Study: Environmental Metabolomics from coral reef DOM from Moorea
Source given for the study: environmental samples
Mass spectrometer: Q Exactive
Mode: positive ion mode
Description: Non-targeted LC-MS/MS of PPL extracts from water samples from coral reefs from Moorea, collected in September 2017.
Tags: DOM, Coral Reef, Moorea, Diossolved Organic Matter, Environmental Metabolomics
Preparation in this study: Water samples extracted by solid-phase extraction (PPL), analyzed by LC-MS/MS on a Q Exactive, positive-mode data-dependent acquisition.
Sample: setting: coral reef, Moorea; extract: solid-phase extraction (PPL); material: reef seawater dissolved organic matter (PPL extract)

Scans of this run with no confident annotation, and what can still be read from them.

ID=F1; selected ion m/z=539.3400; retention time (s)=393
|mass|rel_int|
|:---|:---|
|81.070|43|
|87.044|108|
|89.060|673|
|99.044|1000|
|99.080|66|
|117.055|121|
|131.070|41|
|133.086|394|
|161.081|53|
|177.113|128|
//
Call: Small ions: 133.086 C6H13O3+, 117.055 C5H9O3+, 99.044 C5H7O2+, 89.060 C4H9O2+, 87.044 C4H7O2+. Commonly read as 133.086 (polyethylene glycol unit), 89.060 (polyethylene glycol unit), though other structures fit.

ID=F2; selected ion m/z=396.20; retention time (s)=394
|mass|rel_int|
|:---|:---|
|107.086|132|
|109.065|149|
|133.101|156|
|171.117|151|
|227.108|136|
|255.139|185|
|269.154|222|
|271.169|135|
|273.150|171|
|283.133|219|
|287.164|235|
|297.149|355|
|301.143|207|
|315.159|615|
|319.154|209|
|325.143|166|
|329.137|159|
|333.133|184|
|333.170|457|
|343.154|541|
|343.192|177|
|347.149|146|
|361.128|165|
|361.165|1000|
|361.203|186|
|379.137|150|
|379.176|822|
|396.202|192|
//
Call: Small ions: 171.117 C13H15+, 133.101 C10H13+, 109.065 C7H9O+, 107.086 C8H11+.

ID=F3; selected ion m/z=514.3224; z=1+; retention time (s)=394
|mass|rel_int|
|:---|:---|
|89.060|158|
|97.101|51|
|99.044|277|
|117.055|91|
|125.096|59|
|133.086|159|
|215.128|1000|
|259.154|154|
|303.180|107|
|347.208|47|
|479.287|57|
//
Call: Small ions: 133.086 C6H13O3+, 125.096 C8H13O+, 117.055 C5H9O3+, 99.044 C5H7O2+, 97.101 C7H13+, 89.060 C4H9O2+. Commonly read as 133.086 (polyethylene glycol unit), 89.060 (polyethylene glycol unit), though other structures fit.

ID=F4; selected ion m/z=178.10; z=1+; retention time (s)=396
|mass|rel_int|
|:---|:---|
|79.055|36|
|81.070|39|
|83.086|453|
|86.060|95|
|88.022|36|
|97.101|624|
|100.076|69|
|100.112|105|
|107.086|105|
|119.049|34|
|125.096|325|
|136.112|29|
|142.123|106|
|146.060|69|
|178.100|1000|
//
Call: Small ions: 142.123 C8H16NO+, 125.096 C8H13O+, 107.086 C8H11+, 100.112 C6H14N+, 100.076 C5H10NO+, 97.101 C7H13+, 86.060 C4H8NO+, 83.086 C6H11+.

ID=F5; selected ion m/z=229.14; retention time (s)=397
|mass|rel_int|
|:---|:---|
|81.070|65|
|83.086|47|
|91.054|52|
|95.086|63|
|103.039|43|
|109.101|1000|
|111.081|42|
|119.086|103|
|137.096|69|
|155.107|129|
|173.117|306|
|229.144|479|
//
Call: No annotation.

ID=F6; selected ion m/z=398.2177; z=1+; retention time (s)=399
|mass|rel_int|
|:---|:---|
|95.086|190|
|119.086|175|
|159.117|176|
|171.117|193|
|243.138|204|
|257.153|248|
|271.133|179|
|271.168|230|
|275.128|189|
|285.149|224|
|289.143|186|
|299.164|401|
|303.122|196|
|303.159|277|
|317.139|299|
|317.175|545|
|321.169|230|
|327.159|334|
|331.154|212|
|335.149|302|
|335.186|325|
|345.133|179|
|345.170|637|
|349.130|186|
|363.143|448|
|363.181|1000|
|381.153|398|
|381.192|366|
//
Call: Small ions: 171.117 C13H15+, 159.117 C12H15+, 119.086 C9H11+, 95.086 C7H11+.

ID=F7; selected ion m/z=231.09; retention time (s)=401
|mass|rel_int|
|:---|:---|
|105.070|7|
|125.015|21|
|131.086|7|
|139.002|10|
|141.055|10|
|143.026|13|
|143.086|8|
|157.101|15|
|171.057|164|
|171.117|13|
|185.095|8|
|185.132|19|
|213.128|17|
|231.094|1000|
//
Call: Small ions: 157.101 C12H13+.

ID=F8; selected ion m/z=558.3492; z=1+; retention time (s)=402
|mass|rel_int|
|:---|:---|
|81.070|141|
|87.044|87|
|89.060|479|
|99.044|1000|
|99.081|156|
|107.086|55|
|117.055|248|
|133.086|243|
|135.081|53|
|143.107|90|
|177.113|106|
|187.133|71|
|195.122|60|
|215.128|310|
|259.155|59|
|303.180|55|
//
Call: Small ions: 143.107 C8H15O2+, 135.081 C9H11O+, 133.086 C6H13O3+, 117.055 C5H9O3+, 107.086 C8H11+, 99.081 C6H11O+, 99.044 C5H7O2+, 89.060 C4H9O2+, 87.044 C4H7O2+, 81.070 C6H9+. Commonly read as 133.086 (polyethylene glycol unit), 89.060 (polyethylene glycol unit), though other structures fit.

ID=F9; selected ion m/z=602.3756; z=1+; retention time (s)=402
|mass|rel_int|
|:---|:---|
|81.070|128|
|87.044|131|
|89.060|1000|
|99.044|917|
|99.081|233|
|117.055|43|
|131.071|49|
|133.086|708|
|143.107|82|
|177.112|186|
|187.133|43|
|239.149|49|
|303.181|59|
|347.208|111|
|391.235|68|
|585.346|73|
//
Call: Small ions: 143.107 C8H15O2+, 133.086 C6H13O3+, 99.081 C6H11O+, 99.044 C5H7O2+, 89.060 C4H9O2+, 87.044 C4H7O2+, 81.070 C6H9+. Commonly read as 133.086 (polyethylene glycol unit), 89.060 (polyethylene glycol unit), though other structures fit.

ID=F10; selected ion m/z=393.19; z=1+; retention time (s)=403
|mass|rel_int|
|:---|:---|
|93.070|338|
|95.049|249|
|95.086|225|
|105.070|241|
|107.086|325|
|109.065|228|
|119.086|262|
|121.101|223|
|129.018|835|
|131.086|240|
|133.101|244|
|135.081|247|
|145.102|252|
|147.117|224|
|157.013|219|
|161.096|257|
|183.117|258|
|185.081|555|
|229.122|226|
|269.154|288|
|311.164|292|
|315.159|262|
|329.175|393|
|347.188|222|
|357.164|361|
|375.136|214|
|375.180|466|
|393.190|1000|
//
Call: Small ions: 147.117 C11H15+, 145.102 C11H13+, 135.081 C9H11O+, 133.101 C10H13+, 131.086 C10H11+, 121.101 C9H13+, 119.086 C9H11+, 109.065 C7H9O+, 107.086 C8H11+, 105.070 C8H9+, 95.086 C7H11+, 95.049 C6H7O+, 93.070 C7H9+.

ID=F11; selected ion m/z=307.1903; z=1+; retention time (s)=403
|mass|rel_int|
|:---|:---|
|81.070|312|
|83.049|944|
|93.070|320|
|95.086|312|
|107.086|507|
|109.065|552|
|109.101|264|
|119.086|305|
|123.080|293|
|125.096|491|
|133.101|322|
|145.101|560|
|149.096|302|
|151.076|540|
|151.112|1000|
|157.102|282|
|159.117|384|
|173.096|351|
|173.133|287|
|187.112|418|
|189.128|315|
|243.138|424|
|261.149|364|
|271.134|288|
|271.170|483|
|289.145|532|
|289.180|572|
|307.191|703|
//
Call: Small ions: 173.133 C13H17+, 159.117 C12H15+, 157.102 C12H13+, 151.112 C10H15O+, 149.096 C10H13O+, 145.101 C11H13+, 133.101 C10H13+, 125.096 C8H13O+, 119.086 C9H11+, 109.101 C8H13+, 109.065 C7H9O+, 107.086 C8H11+, 95.086 C7H11+, 93.070 C7H9+, 83.049 C5H7O+, 81.070 C6H9+.

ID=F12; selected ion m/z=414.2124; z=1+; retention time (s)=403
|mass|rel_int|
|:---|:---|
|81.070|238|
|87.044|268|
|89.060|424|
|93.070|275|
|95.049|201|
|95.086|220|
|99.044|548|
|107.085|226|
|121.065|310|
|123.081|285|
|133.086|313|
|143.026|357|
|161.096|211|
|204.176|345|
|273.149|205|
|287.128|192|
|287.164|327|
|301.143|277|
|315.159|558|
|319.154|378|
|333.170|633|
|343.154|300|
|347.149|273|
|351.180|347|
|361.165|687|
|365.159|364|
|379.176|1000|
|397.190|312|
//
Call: Small ions: 133.086 C6H13O3+, 123.081 C8H11O+, 121.065 C8H9O+, 107.085 C8H11+, 99.044 C5H7O2+, 95.086 C7H11+, 95.049 C6H7O+, 93.070 C7H9+, 89.060 C4H9O2+, 87.044 C4H7O2+, 81.070 C6H9+. Commonly read as 133.086 (polyethylene glycol unit), 89.060 (polyethylene glycol unit), though other structures fit.

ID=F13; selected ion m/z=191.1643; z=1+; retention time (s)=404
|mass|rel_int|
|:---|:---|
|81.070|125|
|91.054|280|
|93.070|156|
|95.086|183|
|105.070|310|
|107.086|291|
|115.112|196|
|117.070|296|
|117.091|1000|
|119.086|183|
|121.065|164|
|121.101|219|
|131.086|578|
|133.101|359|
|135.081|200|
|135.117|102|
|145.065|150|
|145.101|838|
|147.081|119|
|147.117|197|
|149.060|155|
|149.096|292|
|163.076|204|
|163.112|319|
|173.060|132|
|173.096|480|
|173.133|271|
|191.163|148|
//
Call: Small ions: 117.091 C6H13O2+, 115.112 C7H15O+.

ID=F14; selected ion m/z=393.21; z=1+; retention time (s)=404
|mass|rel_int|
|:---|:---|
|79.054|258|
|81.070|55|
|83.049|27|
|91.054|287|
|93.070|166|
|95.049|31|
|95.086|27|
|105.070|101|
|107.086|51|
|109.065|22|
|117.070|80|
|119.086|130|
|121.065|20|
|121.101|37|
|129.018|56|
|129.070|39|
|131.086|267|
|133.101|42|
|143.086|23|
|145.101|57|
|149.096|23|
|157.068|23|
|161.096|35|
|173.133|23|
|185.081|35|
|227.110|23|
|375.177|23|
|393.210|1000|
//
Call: Small ions: 173.133 C13H17+, 149.096 C10H13O+, 145.101 C11H13+, 143.086 C11H11+, 133.101 C10H13+, 131.086 C10H11+, 129.070 C10H9+, 121.101 C9H13+, 121.065 C8H9O+, 119.086 C9H11+, 117.070 C9H9+, 109.065 C7H9O+, 107.086 C8H11+, 105.070 C8H9+, 95.086 C7H11+, 95.049 C6H7O+, 93.070 C7H9+, 91.054 C7H7+, 83.049 C5H7O+, 81.070 C6H9+, 79.054 C6H7+. Commonly read as 91.054 (benzyl or tropylium), though other structures fit.

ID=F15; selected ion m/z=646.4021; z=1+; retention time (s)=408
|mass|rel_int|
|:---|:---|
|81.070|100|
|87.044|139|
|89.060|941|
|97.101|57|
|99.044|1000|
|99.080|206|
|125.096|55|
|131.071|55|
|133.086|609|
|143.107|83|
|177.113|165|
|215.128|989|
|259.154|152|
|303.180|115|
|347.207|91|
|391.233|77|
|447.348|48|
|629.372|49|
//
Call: Small ions: 143.107 C8H15O2+, 133.086 C6H13O3+, 131.071 C6H11O3+, 99.080 C6H11O+, 99.044 C5H7O2+, 97.101 C7H13+, 89.060 C4H9O2+, 87.044 C4H7O2+, 81.070 C6H9+. Commonly read as 133.086 (polyethylene glycol unit), 89.060 (polyethylene glycol unit), though other structures fit.

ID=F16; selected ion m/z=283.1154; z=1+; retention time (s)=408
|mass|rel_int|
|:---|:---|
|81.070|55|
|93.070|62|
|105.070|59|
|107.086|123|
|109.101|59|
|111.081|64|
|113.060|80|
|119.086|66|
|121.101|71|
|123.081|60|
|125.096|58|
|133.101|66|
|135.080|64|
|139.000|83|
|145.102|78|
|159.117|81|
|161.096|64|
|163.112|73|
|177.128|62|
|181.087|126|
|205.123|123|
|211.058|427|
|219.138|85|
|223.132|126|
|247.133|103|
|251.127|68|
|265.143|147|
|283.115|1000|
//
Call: Small ions: 159.117 C12H15+, 145.102 C11H13+, 133.101 C10H13+, 125.096 C8H13O+, 123.081 C8H11O+, 121.101 C9H13+, 119.086 C9H11+, 113.060 C6H9O2+, 111.081 C7H11O+, 109.101 C8H13+, 107.086 C8H11+, 105.070 C8H9+, 93.070 C7H9+, 81.070 C6H9+.

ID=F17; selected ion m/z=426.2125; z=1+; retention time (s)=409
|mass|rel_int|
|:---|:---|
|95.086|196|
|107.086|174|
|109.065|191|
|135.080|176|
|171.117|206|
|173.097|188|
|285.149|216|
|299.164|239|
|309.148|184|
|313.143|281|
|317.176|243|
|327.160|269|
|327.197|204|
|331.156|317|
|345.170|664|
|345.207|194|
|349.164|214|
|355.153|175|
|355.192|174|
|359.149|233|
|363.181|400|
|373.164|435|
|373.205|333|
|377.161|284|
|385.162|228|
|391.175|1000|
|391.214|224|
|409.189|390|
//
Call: Small ions: 171.117 C13H15+, 109.065 C7H9O+, 107.086 C8H11+, 95.086 C7H11+.

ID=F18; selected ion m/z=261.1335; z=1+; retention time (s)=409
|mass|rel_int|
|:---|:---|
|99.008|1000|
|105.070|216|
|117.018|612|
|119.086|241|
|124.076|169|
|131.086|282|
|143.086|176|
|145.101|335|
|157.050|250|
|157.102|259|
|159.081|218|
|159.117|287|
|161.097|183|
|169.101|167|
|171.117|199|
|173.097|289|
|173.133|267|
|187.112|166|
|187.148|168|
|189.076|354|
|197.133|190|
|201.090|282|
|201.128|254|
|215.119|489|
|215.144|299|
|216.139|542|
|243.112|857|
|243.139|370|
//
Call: Small ions: 99.008 C4H3O3+.

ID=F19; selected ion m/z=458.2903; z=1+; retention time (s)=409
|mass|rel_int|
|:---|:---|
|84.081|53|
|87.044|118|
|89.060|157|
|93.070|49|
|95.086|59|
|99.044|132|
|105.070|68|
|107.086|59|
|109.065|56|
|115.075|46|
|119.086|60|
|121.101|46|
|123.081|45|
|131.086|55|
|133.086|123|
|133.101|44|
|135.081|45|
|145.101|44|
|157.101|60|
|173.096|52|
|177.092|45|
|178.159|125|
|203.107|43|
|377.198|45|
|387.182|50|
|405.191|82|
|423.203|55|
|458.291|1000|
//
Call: Small ions: 157.101 C12H13+, 145.101 C11H13+, 135.081 C9H11O+, 133.101 C10H13+, 133.086 C6H13O3+, 131.086 C10H11+, 123.081 C8H11O+, 121.101 C9H13+, 119.086 C9H11+, 115.075 C6H11O2+, 109.065 C7H9O+, 107.086 C8H11+, 105.070 C8H9+, 99.044 C5H7O2+, 95.086 C7H11+, 93.070 C7H9+, 89.060 C4H9O2+, 87.044 C4H7O2+, 84.081 C5H10N+. Commonly read as 133.086 (polyethylene glycol unit), 89.060 (polyethylene glycol unit), 84.081 (lysine or pipecolate immonium), though other structures fit.
